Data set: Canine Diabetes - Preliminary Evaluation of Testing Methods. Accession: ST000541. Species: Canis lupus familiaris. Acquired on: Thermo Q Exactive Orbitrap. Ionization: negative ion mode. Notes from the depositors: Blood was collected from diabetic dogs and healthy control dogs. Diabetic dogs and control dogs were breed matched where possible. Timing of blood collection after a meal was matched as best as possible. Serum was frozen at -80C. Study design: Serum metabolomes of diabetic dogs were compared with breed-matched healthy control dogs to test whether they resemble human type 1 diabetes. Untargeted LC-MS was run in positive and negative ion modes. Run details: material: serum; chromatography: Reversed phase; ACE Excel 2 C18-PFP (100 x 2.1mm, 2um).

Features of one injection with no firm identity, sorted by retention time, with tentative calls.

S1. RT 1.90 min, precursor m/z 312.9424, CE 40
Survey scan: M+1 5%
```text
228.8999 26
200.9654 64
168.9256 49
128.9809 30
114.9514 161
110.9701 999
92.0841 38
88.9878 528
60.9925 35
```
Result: Likely inorganic or metal-containing ion. Confidence 0.80.

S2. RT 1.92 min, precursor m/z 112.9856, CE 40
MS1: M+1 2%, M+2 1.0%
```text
112.9856 42 (C2F3O2- precursor)
85.0290 25
68.9952 999 (CF3- (CO2 lost))
```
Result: Likely Trifluoroacetic acid, O=C(O)C(F)(F)F (C2HF3O2, [M-H]-). Class: Carboxylic acids and derivatives. Confidence 0.82.
Chance of each structure for C2HF3O2 [M-H]-: Trifluoroacetic acid, O=C(O)C(F)(F)F (82%); none of these (18%)

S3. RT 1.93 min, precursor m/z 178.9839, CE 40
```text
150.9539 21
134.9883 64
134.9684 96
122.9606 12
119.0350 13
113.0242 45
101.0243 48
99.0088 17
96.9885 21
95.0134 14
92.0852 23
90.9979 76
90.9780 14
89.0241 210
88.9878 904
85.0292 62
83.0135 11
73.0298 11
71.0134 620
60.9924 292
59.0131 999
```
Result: The ion at 88.9878 would be the monomer if this is a proton-bound dimer. The spectrum may be mixed.

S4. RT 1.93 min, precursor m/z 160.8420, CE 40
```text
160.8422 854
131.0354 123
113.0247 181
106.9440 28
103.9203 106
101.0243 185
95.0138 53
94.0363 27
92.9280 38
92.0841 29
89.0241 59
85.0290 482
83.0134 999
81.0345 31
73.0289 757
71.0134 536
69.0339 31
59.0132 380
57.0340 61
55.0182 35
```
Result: No annotation. The spectrum may be mixed.

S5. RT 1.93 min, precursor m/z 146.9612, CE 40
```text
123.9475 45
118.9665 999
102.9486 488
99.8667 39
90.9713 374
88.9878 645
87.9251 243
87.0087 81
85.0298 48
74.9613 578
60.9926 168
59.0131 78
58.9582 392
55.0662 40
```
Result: Likely inorganic or metal-containing ion. Confidence 0.80. The spectrum may be mixed.

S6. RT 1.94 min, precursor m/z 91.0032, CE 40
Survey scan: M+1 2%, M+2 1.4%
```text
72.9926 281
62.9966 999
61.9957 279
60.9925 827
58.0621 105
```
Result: Neutral losses: H2O to 72.9926, CH2O to 60.9925.

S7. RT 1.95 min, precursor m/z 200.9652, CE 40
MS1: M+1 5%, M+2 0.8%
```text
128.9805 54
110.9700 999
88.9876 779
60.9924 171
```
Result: Likely inorganic or metal-containing ion. Confidence 0.80.

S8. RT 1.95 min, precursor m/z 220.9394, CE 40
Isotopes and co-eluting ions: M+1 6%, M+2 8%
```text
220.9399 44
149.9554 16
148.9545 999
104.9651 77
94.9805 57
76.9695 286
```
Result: Likely inorganic or metal-containing ion. Confidence 0.80.

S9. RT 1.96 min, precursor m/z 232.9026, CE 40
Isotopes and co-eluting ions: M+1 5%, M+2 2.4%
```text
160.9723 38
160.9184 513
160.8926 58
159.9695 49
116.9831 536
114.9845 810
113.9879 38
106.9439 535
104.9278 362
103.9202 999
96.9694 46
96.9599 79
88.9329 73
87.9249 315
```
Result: Likely inorganic or metal-containing ion. Confidence 0.80.

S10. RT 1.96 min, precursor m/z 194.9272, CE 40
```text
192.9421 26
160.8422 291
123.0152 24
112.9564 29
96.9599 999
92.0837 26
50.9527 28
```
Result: Likely inorganic or metal-containing ion. This scan alone may not settle the call. Confidence 0.78.

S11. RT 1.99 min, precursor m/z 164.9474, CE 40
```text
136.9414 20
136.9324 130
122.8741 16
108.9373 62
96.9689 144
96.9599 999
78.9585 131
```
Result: Likely inorganic or metal-containing ion. Confidence 0.80. The spectrum may be mixed.

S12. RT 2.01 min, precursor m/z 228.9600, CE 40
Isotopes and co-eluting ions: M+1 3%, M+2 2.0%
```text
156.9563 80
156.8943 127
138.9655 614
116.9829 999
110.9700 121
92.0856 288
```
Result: Likely inorganic or metal-containing ion. Confidence 0.80.

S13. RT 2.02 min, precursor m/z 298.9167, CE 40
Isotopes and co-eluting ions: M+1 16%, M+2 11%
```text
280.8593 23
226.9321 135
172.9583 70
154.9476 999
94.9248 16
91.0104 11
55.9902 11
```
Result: Likely inorganic or metal-containing ion. Confidence 0.80.

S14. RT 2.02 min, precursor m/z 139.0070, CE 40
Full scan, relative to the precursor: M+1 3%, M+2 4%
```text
139.0073 407 (C3H7O4S- precursor)
96.9599 999 (HO4S- (C3H6 lost))
79.9569 65
```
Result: Likely formula C3H8O4S ([M-H]-, ion C3H7O4S-). Confidence 0.84.
Chance of each structure for C3H8O4S [M-H]-: propan-2-yl hydrogen sulfate, CC(C)OS(=O)(=O)O (24%); propyl hydrogen sulfate, CCCOS(=O)(=O)O (21%); 2-hydroxypropane-1-sulfonic acid, CC(O)CS(=O)(=O)O (5%); none of these (50%)

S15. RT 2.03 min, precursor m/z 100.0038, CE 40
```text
100.0037 144 (C3H2NO3- precursor)
72.9925 999 (C2HO3- (HCN lost))
57.0339 293
```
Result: Ion formula probably C3H2NO3-. Confidence 0.55.

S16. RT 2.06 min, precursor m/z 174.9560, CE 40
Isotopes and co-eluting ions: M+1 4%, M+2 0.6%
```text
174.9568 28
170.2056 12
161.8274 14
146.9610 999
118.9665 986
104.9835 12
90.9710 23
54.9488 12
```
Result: Probably not a sample metabolite as such: calcium adduct ion, CaC3H3O6-. Confidence 0.89.

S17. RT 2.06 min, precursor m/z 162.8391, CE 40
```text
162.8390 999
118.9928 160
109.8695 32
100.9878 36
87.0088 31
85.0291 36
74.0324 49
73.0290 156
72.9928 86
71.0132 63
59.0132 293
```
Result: No confident match or formula.

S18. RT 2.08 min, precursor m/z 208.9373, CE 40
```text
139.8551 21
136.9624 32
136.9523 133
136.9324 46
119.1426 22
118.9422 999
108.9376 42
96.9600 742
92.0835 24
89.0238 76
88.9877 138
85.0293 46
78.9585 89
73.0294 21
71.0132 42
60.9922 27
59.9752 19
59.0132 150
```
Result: Likely inorganic or metal-containing ion. Confidence 0.80.

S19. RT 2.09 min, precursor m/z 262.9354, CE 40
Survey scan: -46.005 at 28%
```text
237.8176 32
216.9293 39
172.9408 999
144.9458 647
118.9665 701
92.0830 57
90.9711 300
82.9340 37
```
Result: Likely inorganic or metal-containing ion. Confidence 0.80.

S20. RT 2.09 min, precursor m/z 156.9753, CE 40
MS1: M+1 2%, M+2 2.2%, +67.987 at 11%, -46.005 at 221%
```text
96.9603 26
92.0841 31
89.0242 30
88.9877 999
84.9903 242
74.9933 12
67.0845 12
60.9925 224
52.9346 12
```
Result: Probably not a sample metabolite as such: magnesium adduct ion, MgC5H2O3Na-. Confidence 0.51.

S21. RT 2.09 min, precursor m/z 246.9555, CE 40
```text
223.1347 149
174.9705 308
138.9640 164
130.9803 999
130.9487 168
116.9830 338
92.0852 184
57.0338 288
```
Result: Likely inorganic or metal-containing ion. Confidence 0.65. The spectrum may be mixed.

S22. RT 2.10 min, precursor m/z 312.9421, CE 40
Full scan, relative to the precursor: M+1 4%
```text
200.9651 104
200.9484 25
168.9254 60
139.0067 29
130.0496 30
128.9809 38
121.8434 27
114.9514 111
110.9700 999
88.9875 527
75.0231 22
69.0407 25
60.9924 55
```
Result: Likely inorganic or metal-containing ion. Confidence 0.80.
